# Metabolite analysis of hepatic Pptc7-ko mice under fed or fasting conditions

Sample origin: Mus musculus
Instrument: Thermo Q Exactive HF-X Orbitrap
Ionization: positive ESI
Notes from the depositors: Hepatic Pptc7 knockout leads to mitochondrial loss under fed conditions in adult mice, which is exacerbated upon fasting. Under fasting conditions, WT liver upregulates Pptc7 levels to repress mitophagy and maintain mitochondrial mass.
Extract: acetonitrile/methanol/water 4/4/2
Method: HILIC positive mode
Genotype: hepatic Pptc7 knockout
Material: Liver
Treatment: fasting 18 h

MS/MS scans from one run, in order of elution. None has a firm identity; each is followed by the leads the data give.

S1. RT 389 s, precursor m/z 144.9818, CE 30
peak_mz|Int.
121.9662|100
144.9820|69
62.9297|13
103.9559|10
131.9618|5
Likely inorganic or metal-containing ion. Estimated probability 0.80.

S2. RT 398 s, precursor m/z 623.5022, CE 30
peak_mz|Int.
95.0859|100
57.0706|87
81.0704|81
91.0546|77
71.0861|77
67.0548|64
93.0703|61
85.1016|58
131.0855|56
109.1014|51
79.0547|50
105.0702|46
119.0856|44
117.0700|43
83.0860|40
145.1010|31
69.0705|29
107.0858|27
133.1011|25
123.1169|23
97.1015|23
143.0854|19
Fragments: 95.0859 C7H11+, 91.0546 C7H7+, 81.0704 C6H9+, 71.0861 C5H11+, 67.0548 C5H7+, 57.0706 C4H9+. Ion formula probably C41H67O4+.

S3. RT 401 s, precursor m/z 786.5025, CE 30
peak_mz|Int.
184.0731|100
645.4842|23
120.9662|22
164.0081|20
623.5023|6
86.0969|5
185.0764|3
Mass differences fit C2H8NO4P to 645.4842. Peaks explained: 164.0081 C2H8NNaO4P+, 86.0969 C5H12N+. Ion formula probably C43H74NNaO8P+. Likely class: Glycerophospholipids. Estimated probability 0.77.

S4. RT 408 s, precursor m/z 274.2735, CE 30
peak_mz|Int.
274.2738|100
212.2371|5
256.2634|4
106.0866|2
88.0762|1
Mass differences fit H2O to 256.2634. Ion C16H36NO2+, likely [M+H]+ of C16H35NO2; structure open. Estimated probability 0.77.
Candidates for C16H35NO2 [M+H]+, with the chance of each: Lauryldiethanolamine, CCCCCCCCCCCCN(CCO)CCO 32% | none of these 68%

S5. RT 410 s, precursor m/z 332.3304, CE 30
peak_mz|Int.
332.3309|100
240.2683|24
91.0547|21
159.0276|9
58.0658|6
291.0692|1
[M]+ of C23H42N; a weak lead is Benzyl-dimethyl-tetradecylammonium, CCCCCCCCCCCCCC[N+](C)(C)Cc1ccccc1 or something close to it. Likely class: Benzene and substituted derivatives. Estimated probability 0.68.
Candidates for C23H42N [M]+, with the chance of each: Benzyl-dimethyl-tetradecylammonium, CCCCCCCCCCCCCC[N+](C)(C)Cc1ccccc1 68% | none of these 32%

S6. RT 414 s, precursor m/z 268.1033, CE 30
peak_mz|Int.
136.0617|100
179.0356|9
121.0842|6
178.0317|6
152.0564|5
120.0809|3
Mass differences fit C5H8O4 to 136.0617. Fragment formulas: 152.0564 C5H6N5O+, 136.0617 C5H6N5+. [M+H]+ of C10H13N5O4; a weak lead is Adenosine, Nc1ncnc2c1ncn2C1OC(CO)C(O)C1O or something close to it. Estimated probability 0.61.
Candidates for C10H13N5O4 [M+H]+, with the chance of each: Adenosine, Nc1ncnc2c1ncn2C1OC(CO)C(O)C1O 38% | none of these 62%

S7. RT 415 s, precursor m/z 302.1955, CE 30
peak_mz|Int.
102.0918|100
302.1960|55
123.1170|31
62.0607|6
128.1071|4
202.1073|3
Peaks explained: 123.1170 C9H15+, 102.0918 C5H12NO+, 62.0607 C2H8NO+. Tentatively CC1(C)CC(OC(=O)CCC(=O)O)CC(C)(C)N1CCO (C15H27NO5, [M+H]+). Estimated probability 0.65.
Candidates for C15H27NO5 [M+H]+, with the chance of each: CC1(C)CC(OC(=O)CCC(=O)O)CC(C)(C)N1CCO 65% | CC1(C)CC(O)CC(C)(C)N1CCOC(=O)CCC(=O)O 5% | CCON1C(C)(C)CC(OC(=O)CCC(=O)O)CC1(C)C 4% | CC(O)N1C(C)(C)CC(OC(=O)CCC(=O)O)CC1(C)C 3% | none of these 23%

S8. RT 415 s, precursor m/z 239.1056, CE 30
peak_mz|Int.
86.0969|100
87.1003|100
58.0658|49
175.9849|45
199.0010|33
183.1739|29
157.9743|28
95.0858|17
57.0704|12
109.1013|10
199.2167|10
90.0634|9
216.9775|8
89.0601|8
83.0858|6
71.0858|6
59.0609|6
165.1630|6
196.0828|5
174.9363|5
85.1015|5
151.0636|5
Ion formula probably C8H19N2O4S+. The call may need more than this one scan. Some main peaks are unassigned, so the spectrum may be mixed.

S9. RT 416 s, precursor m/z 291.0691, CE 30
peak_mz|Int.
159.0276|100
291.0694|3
Mass differences fit C5H8O4 to 159.0276. Ion C10H12N4NaO5+, likely [M+Na]+ of C10H12N4O5; structure open. A better scan would help confirm this. Estimated probability 0.70.
Candidates for C10H12N4O5 [M+Na]+, with the chance of each: Inosine, O=c1nc[nH]c2c1ncn2C1OC(CO)C(O)C1O 28% | none of these 72%

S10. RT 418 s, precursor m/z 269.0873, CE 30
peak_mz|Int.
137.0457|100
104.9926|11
Mass differences fit C5H8O4 to 137.0457. [M+H]+ of C10H12N4O5, probably Inosine, O=c1nc[nH]c2c1ncn2C1OC(CO)C(O)C1O. Estimated probability 0.74.
Candidates for C10H12N4O5 [M+H]+, with the chance of each: Inosine, O=c1nc[nH]c2c1ncn2C1OC(CO)C(O)C1O 74% | Allopurinol riboside, OCC1OC(n2ncc3c(O)ncnc32)C(O)C1O 8% | none of these 18%

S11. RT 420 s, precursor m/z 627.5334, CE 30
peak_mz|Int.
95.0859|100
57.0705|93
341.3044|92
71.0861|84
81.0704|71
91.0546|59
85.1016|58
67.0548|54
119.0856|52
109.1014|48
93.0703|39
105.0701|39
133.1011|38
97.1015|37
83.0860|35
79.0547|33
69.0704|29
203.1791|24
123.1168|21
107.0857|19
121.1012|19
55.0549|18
Ion formula probably C41H71O4+. Estimated probability 0.51.

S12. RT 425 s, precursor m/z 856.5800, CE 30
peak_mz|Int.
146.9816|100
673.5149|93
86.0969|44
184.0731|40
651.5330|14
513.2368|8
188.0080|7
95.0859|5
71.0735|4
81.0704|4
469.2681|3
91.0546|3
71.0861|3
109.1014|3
Ion C48H84NNaO8P+, likely [M+Na]+ of C48H84NO8P; structure open. Estimated probability 0.89.

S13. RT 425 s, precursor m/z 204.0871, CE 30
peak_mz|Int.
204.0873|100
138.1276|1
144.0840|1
Ion formula probably C9H18NS2+. Estimated probability 0.74.
Candidates for C9H17NS2 [M+H]+, with the chance of each: CC1SC(C)N2CCCCC2S1 25% | none of these 75%

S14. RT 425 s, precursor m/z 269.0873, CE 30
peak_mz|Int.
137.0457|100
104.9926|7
Mass differences fit C5H8O4 to 137.0457. [M+H]+ of C10H12N4O5, probably Inosine, O=c1nc[nH]c2c1ncn2C1OC(CO)C(O)C1O. Likely class: Purine nucleosides. Estimated probability 0.74.
Candidates for C10H12N4O5 [M+H]+, with the chance of each: Inosine, O=c1nc[nH]c2c1ncn2C1OC(CO)C(O)C1O 74% | Allopurinol riboside, OCC1OC(n2ncc3c(O)ncnc32)C(O)C1O 8% | none of these 18%

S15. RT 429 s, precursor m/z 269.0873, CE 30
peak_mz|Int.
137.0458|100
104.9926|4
Mass differences fit C5H8O4 to 137.0458. [M+H]+ of C10H12N4O5, probably Inosine, O=c1nc[nH]c2c1ncn2C1OC(CO)C(O)C1O. Estimated probability 0.74.
Candidates for C10H12N4O5 [M+H]+, with the chance of each: Inosine, O=c1nc[nH]c2c1ncn2C1OC(CO)C(O)C1O 74% | Allopurinol riboside, OCC1OC(n2ncc3c(O)ncnc32)C(O)C1O 8% | none of these 18%

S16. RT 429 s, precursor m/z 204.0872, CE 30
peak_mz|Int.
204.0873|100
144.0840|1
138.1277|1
Ion formula probably C9H18NS2+. Estimated probability 0.74.
Candidates for C9H17NS2 [M+H]+, with the chance of each: CC1SC(C)N2CCCCC2S1 25% | none of these 75%

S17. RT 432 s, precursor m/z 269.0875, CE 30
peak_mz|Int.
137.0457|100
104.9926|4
Mass differences fit C5H8O4 to 137.0457. [M+H]+ of C10H12N4O5, probably Inosine, O=c1nc[nH]c2c1ncn2C1OC(CO)C(O)C1O. Estimated probability 0.74.
Candidates for C10H12N4O5 [M+H]+, with the chance of each: Inosine, O=c1nc[nH]c2c1ncn2C1OC(CO)C(O)C1O 74% | Allopurinol riboside, OCC1OC(n2ncc3c(O)ncnc32)C(O)C1O 8% | none of these 18%

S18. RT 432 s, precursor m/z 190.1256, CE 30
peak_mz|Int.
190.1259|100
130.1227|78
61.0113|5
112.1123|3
Ion C9H20NOS+, likely [M+H]+ of C9H19NOS; structure open. Estimated probability 0.81.
Candidates for C9H19NOS [M+H]+, with the chance of each: N-(2-sulfanylethyl)heptanamide, CCCCCCC(=O)NCCS 5% | CC(=O)CCCCCNCCS (in silico) 5% | none of these 90%

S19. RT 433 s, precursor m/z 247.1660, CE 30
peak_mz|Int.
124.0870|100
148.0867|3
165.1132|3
Ion formula probably C12H19N6+. Estimated probability 0.74.

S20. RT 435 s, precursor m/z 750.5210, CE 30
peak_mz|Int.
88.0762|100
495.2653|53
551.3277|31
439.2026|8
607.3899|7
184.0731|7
By mass alone: 88.0762 C4H10NO+. Candidate ion formulas, none certain: C46H73NO5P+ 0.31. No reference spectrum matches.

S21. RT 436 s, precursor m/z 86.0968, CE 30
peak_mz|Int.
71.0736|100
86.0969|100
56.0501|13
Ion formula probably C5H12N+. Estimated probability 0.84.
Candidates, with the chance of each: n,n,n-trimethylethenaminium, C=C[N+](C)(C)C as [M]+ 17% | diethyl(methanidylidene)azanium, [CH-]=[N+](CC)CC as [M+H]+ 7% | N-ethenyl-N-methylethanamine, C=CN(C)CC as [M+H]+ 3% | none of these 73%

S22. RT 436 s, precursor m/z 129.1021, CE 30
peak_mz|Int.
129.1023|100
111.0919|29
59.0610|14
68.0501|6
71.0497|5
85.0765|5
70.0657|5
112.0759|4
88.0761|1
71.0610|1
Mass differences fit NH3 to 112.0759, H2O to 111.0919. Assigned ions: 111.0919 C6H11N2+, 68.0501 C4H6N+, 59.0610 C2H7N2+. Ion C6H13N2O+, likely [M+H]+ of C6H12N2O; structure open. Estimated probability 0.77.
